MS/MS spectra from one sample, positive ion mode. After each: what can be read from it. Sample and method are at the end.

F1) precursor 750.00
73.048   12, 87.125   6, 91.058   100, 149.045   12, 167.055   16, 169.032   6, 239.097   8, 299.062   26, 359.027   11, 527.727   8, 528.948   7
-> Reads as siloxane background ion. Confidence 0.95. tR 0.8 min.

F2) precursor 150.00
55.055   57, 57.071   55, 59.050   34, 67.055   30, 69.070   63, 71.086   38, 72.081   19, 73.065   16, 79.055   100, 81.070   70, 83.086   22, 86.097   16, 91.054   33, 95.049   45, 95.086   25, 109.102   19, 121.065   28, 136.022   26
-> No annotation. tR 0.8 min.

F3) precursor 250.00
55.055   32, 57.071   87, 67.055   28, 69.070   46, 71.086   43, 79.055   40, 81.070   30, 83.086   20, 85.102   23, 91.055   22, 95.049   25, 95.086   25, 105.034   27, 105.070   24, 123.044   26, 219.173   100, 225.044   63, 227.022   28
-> Small ions: 95.049 C6H7O+. tR 0.8 min.

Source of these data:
Organism listed for the study: Water
Preparation in this study: Passive sampler HLB disks freeze-dried, spiked with isotope-labelled standards, extracted with acetone, exchanged to methanol; reversed-phase LC-HRMS, pre-defined or in-house method.
Material: drinking water passive sampler extract
Method: in-house method, reversed-phase LC-HRMS
MassIVE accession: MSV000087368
